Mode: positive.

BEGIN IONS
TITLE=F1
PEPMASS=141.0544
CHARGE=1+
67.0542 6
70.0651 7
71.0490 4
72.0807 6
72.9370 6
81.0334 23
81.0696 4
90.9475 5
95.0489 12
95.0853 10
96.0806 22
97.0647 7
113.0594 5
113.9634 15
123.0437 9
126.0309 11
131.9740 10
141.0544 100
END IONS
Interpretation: Losses from the precursor: H2O to 123.0437, CO2 to 97.0647, CH2O2 to 95.0489, C2H4O2 to 81.0334. Low-mass fragments fit 123.0437 C7H7O2+, 113.0594 C6H9O2+, 97.0647 C6H9O+, 95.0489 C6H7O+, 81.0696 C6H9+, 81.0334 C5H5O+, 71.0490 C4H7O+, 67.0542 C5H7+. Retention 0.9 min.

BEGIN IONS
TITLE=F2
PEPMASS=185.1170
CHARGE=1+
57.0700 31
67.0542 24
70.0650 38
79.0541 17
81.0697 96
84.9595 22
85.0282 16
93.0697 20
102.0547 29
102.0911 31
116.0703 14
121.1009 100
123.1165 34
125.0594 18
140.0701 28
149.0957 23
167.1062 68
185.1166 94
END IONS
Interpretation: Losses from the precursor: H2O to 167.1062, 2 H2O to 149.0957, CH2O2 + H2O to 121.1009. Low-mass fragments fit 140.0701 C7H10NO2+, 125.0594 C7H9O2+, 123.1165 C9H15+, 121.1009 C9H13+, 116.0703 C5H10NO2+, 93.0697 C7H9+, 85.0282 C4H5O2+, 81.0697 C6H9+, 79.0541 C6H7+, 67.0542 C5H7+, 57.0700 C4H9+. Retention 0.9 min.

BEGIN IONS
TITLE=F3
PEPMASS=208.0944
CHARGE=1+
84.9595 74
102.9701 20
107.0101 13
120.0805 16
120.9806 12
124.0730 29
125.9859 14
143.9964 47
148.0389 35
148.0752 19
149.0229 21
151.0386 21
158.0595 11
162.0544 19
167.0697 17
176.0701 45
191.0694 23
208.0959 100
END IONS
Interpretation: No annotation. Retention 0.9 min.

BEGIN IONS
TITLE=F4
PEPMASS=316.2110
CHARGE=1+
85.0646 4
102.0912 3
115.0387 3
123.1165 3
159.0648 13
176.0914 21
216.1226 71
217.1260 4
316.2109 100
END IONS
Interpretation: Tentatively COC(=O)CCC(=O)OCCN1C(C)(C)CC(O)CC1(C)C (C16H29NO5, [M+H]+). (p = 0.66). Retention 1.0 min.
Fragment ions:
85.0646 C5H9O+
102.0912 C5H12NO+
115.0387 C5H7O3+
123.1165 C9H15+
159.0648 C7H11O4+
176.0914 C7H14NO4+
216.1226 C10H18NO4+
316.2109 C16H30NO5+ precursor
Possible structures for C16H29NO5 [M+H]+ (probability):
0.66 COC(=O)CCC(=O)OCCN1C(C)(C)CC(O)CC1(C)C
0.06 C=C(CC(=O)OC)OOCCN1C(C)(C)CC(O)CC1(C)C
0.03 COC(=O)CCC(=O)OCCN1C(C)(C)CCC(O)C1(C)C
0.25 none of these

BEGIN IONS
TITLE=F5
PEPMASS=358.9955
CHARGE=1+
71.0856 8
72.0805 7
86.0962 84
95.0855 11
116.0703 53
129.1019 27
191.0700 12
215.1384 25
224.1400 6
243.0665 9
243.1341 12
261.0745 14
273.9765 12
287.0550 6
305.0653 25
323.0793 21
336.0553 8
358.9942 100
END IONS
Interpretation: C12H14Cl2KN2O4+; most likely C12H14Cl2N2O4 as [M+K]+. No structure assigned. This ion alone may not settle the call. (p = 0.77). Retention 1.0 min.
Fragment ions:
71.0856 C5H11+
72.0805 C4H10N+
86.0962 C5H12N+
95.0855 C7H11+
116.0703 C5H10NO2+
129.1019 C6H13N2O+
191.0700 C11H11O3+
358.9942 C12H14Cl2KN2O4+ precursor

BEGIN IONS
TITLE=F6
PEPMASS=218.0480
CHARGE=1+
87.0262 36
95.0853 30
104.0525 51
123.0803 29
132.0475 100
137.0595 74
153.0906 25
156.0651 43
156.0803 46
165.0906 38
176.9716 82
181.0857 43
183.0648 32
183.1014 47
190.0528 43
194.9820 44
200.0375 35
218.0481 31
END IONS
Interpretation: Best ion formula, uncertain: C8H12NO4S+. This scan alone may not settle the call. (p = 0.69). Retention 1.0 min.
Fragment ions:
87.0262 C4H7S+
95.0853 C7H11+
104.0525 C4H10NS+
123.0803 C8H11O+
132.0475 C5H10NOS+
137.0595 C8H9O2+
156.0651 C7H10NO3+
190.0528 C7H12NO3S+
200.0375 C8H10NO3S+
218.0481 C8H12NO4S+ precursor

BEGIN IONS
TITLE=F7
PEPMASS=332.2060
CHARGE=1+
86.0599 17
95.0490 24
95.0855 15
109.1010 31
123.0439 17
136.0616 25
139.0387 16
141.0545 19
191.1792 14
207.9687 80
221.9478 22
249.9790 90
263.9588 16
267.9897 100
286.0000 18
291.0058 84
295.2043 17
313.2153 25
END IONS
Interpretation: The ion is C16H30NO6+. This scan alone may not settle the call. Much of the strong signal is not assigned to this ion. Retention 1.0 min.

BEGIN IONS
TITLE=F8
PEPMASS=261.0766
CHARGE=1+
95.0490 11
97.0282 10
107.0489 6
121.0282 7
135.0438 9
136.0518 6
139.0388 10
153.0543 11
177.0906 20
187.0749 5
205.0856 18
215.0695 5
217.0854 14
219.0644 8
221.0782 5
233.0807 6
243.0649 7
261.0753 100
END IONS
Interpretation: Losses from the precursor: CO to 233.0807. Low-mass fragments fit 153.0543 C8H9O3+, 139.0388 C7H7O3+, 107.0489 C7H7O+, 97.0282 C5H5O2+, 95.0490 C6H7O+. Retention 1.1 min.

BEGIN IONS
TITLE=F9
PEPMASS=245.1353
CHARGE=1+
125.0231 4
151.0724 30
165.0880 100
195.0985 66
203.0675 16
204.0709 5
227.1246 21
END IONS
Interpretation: Best ion formula, uncertain: C8H17N6O3+. (p = 0.70). Retention 1.1 min.
Fragment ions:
165.0880 C6H9N6+
195.0985 C7H11N6O+
227.1246 C8H15N6O2+
Possible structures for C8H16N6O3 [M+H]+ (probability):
0.30 COCNc1nc(NCO)nc(NCOC)n1
0.18 COCN(COC)c1nc(N)nc(NCO)n1
0.52 none of these

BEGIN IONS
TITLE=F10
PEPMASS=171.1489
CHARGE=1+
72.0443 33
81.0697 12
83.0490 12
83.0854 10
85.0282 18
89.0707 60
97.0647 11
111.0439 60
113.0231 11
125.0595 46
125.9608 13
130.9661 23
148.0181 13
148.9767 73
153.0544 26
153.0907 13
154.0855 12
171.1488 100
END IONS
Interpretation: The ion is C9H19N2O+. This scan alone may not settle the call. Much of the strong signal is not assigned to this ion. Retention 1.1 min.

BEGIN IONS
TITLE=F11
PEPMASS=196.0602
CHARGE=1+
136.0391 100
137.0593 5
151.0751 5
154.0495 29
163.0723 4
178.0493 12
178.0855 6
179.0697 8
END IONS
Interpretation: [M+H]+ of C9H9NO4; a weak lead is N-Acetyl Mesalazine, CC(=O)Nc1ccc(O)c(C(=O)O)c1 or something close to it. Class: Benzene and substituted derivatives. (p = 0.64). Retention 1.1 min.
Fragment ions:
136.0391 C7H6NO2+
137.0593 C8H9O2+
154.0495 C7H8NO3+
178.0493 C9H8NO3+
Possible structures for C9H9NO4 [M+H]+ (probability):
0.09 4-acetamidosalicylic acid, CC(=O)Nc1ccc(C(=O)O)c(O)c1
0.07 N-Acetyl Mesalazine, CC(=O)Nc1ccc(O)c(C(=O)O)c1
0.03 3-Acetamido-4-hydroxybenzoic acid, CC(=O)Nc1cc(C(=O)O)ccc1O
0.81 none of these

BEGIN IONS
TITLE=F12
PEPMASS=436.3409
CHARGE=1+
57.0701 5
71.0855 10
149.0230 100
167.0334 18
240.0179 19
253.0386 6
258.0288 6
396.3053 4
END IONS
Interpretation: [M+NH4]+ of C26H42O4; a weak lead is Diisononyl phthalate, CC(C)CCCCCCOC(=O)c1ccccc1C(=O)OCCCCCCC(C)C or something close to it. Class: Benzene and substituted derivatives. (p = 0.60). Retention 1.1 min.
Fragment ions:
57.0701 C4H9+
71.0855 C5H11+
149.0230 C8H5O3+
167.0334 C8H7O4+
Possible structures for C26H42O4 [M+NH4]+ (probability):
0.60 Diisononyl phthalate, CC(C)CCCCCCOC(=O)c1ccccc1C(=O)OCCCCCCC(C)C
0.03 bis(2-propylhexyl) benzene-1,4-dicarboxylate, CCCCC(CCC)COC(=O)c1ccc(C(=O)OCC(CCC)CCCC)cc1
0.03 Dinonyl phthalate, CCCCCCCCCOC(=O)c1ccccc1C(=O)OCCCCCCCCC
0.03 bis(3,5,5-trimethylhexyl) benzene-1,3-dicarboxylate, CC(CCOC(=O)c1cccc(C(=O)OCCC(C)CC(C)(C)C)c1)CC(C)(C)C
0.03 Di(2,6-dimethyl-4-heptyl) phthalate, CC(C)CC(CC(C)C)OC(=O)c1ccccc1C(=O)OC(CC(C)C)CC(C)C
0.28 none of these

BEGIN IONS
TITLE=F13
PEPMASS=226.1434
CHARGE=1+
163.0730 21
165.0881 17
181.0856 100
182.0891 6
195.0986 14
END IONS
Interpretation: Best ion formula, uncertain: C12H20NO3+. (p = 0.71). Retention 1.2 min.
Fragment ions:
181.0856 C10H13O3+

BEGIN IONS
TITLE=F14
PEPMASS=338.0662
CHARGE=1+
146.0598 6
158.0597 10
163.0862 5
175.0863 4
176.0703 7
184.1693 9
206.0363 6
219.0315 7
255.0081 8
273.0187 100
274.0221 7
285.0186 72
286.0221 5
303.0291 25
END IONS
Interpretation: C12H18Cl2N3O4+; most likely C12H14Cl2N2O4 as [M+NH4]+. No structure assigned. Class: Benzene and substituted derivatives. (p = 0.86). Retention 1.2 min.
Fragment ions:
146.0598 C9H8NO+
158.0597 C10H8NO+
163.0862 C9H11N2O+
175.0863 C10H11N2O+
176.0703 C10H10NO2+
206.0363 C11H9ClNO+
219.0315 C11H8ClN2O+
255.0081 C11H9Cl2N2O+
273.0187 C11H11Cl2N2O2+
285.0186 C12H11Cl2N2O2+
303.0291 C12H13Cl2N2O3+
Possible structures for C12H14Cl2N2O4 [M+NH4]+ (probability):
0.18 NC(=O)c1ccc(C(O)C(CO)NC(=O)C(Cl)Cl)cc1
0.12 O=CNc1ccc(C(O)C(CO)NC(=O)C(Cl)Cl)cc1 (in silico)
0.70 none of these

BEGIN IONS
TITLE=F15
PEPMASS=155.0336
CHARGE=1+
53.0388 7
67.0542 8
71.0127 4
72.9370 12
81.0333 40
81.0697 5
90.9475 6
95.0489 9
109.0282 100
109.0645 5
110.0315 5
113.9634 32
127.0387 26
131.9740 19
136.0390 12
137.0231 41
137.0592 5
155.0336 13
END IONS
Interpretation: C7H7O4+; most likely C7H6O4 as [M+H]+. No structure assigned. (p = 0.88). Retention 1.2 min.
Fragment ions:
53.0388 C4H5+
67.0542 C5H7+
71.0127 C3H3O2+
81.0333 C5H5O+
109.0282 C6H5O2+
127.0387 C6H7O3+
137.0231 C7H5O3+
155.0336 C7H7O4+ precursor

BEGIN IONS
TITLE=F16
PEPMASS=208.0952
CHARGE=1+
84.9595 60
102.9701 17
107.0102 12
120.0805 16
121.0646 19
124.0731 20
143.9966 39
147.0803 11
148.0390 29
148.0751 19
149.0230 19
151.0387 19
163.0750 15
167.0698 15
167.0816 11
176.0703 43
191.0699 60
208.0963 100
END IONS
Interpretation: Best ion formula, uncertain: C11H14NO3+. (p = 0.78). Retention 1.2 min.
Fragment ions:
120.0805 C8H10N+
121.0646 C8H9O+
147.0803 C10H11O+
148.0390 C8H6NO2+
148.0751 C9H10NO+
149.0230 C8H5O3+
151.0387 C8H7O3+
163.0750 C10H11O2+
167.0698 C9H11O3+
176.0703 C10H10NO2+
191.0699 C11H11O3+
208.0963 C11H14NO3+ precursor

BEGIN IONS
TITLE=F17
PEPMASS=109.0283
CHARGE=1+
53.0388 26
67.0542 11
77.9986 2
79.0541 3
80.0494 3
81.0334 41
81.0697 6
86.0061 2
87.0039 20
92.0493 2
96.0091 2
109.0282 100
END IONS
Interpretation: [M+H-H2O]+ of C6H6O3; a weak lead is 5-Hydroxymethyl-2-furancarboxaldehyde, O=Cc1ccc(CO)o1 or something close to it. (p = 0.55). Retention 1.2 min.
Fragment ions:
53.0388 C4H5+
81.0334 C5H5O+
109.0282 C6H5O2+ precursor
Possible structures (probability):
0.27 5-Hydroxymethyl-2-furancarboxaldehyde, O=Cc1ccc(CO)o1 as [M+H-H2O]+
0.04 1,4-benzoquinone, O=C1C=CC(=O)C=C1 as [M+H]+
0.69 none of these

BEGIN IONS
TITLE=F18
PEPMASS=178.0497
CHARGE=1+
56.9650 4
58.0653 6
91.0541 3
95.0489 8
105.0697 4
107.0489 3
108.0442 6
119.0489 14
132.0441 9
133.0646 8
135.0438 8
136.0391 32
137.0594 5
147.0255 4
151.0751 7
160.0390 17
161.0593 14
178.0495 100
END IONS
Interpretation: The ion is C9H8NO3+. This scan alone may not settle the call. (p = 0.98). Retention 1.2 min.
Fragment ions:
91.0541 C7H7+
95.0489 C6H7O+
107.0489 C7H7O+
108.0442 C6H6NO+
119.0489 C8H7O+
132.0441 C8H6NO+
135.0438 C8H7O2+
136.0391 C7H6NO2+
160.0390 C9H6NO2+
178.0495 C9H8NO3+ precursor

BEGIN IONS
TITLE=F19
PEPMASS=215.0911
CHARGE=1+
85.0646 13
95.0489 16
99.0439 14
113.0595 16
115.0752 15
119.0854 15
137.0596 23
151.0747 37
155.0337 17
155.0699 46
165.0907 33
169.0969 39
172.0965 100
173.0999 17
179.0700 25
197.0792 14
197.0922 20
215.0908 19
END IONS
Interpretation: Best ion formula, uncertain: C10H15O5+. (p = 0.63). Retention 1.2 min.
Fragment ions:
85.0646 C5H9O+
95.0489 C6H7O+
99.0439 C5H7O2+
113.0595 C6H9O2+
115.0752 C6H11O2+
119.0854 C9H11+
137.0596 C8H9O2+
151.0747 C9H11O2+
155.0337 C7H7O4+
155.0699 C8H11O3+
179.0700 C10H11O3+
215.0908 C10H15O5+ precursor

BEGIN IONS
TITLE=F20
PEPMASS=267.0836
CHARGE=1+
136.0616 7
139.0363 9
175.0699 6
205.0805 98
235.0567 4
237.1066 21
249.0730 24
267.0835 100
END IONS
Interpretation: C11H16NaO6+; most likely C11H16O6 as [M+Na]+. No structure assigned. Retention 1.2 min.

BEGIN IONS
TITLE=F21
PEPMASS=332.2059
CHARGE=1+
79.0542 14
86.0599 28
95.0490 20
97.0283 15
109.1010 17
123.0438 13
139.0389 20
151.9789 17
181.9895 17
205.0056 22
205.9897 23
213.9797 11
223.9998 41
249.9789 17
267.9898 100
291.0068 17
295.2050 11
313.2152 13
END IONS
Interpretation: Best ion formula, uncertain: C16H30NO6+. This scan alone may not settle the call. Much of the strong signal is not assigned to this ion. Retention 1.2 min.

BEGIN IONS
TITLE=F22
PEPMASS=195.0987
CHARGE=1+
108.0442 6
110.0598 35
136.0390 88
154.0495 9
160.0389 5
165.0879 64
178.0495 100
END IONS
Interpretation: Best ion formula, uncertain: C9H16NaO3+. This scan alone may not settle the call. Much of the strong signal is not assigned to this ion. Retention 1.3 min.

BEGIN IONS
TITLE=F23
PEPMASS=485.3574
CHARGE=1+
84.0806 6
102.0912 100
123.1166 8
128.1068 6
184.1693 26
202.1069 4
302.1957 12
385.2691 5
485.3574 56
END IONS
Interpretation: [M+H]+ of C26H48N2O6, probably CC1(C)CC(OC(=O)CCC(=O)OC2CC(C)(C)N(CCO)C(C)(C)C2)CC(C)(C)N1CCO. Class: Piperidines. (p = 0.72). Retention 1.3 min.
Fragment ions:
84.0806 C5H10N+ tetrahydropyridinium (piperidine type)
102.0912 C5H12NO+
123.1166 C9H15+
128.1068 C7H14NO+
184.1693 C11H22NO+ from *C1CC(C)(C)N(CCO)C(C)(C)C1
202.1069 C9H16NO4+
302.1957 C15H28NO5+ from *OC(=O)CCC(=O)OC1CC(C)(C)N(CCO)C(C)(C)C1
385.2691 C20H37N2O5+
485.3574 C26H49N2O6+ precursor
Possible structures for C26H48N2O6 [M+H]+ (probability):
0.72 CC1(C)CC(OC(=O)CCC(=O)OC2CC(C)(C)N(CCO)C(C)(C)C2)CC(C)(C)N1CCO
0.04 CCON1C(C)(C)CC(OC(=O)CCC(=O)OC2CC(C)(C)N(OCC)C(C)(C)C2)CC1(C)C
0.24 none of these

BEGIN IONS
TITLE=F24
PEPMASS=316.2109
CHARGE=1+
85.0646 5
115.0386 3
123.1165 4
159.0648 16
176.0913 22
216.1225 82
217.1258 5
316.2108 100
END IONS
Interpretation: Tentatively COC(=O)CCC(=O)OCCN1C(C)(C)CC(O)CC1(C)C (C16H29NO5, [M+H]+). (p = 0.66). Retention 1.3 min.
Fragment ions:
85.0646 C5H9O+
115.0386 C5H7O3+
123.1165 C9H15+
159.0648 C7H11O4+
176.0913 C7H14NO4+
216.1225 C10H18NO4+
316.2108 C16H30NO5+ precursor
Possible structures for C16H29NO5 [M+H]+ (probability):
0.66 COC(=O)CCC(=O)OCCN1C(C)(C)CC(O)CC1(C)C
0.06 C=C(CC(=O)OC)OOCCN1C(C)(C)CC(O)CC1(C)C
0.03 COC(=O)CCC(=O)OCCN1C(C)(C)CCC(O)C1(C)C
0.25 none of these

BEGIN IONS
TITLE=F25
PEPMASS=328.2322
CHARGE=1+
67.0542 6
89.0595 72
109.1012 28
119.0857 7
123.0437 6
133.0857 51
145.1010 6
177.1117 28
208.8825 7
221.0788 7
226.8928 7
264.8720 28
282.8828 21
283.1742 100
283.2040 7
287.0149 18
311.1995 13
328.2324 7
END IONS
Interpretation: Best ion formula, uncertain: C14H34NO7+. This scan alone may not settle the call. (p = 0.69). Retention 1.4 min.
Fragment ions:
67.0542 C5H7+
89.0595 C4H9O2+
109.1012 C8H13+
119.0857 C9H11+
123.0437 C7H7O2+
133.0857 C6H13O3+
145.1010 C11H13+
177.1117 C8H17O4+
283.1742 C12H27O7+
328.2324 C14H34NO7+ precursor
Possible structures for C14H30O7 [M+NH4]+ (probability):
0.18 CCOCCOCCOCCOCCOCCOCCO
0.04 CCC(O)COCCOCCOCCOCCOCCO
0.78 none of these

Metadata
MS platform: Q Exactive
Method: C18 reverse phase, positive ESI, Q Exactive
Run type: pooled QC
Dataset: Chemical and Genetic Fungal Diversity
Repository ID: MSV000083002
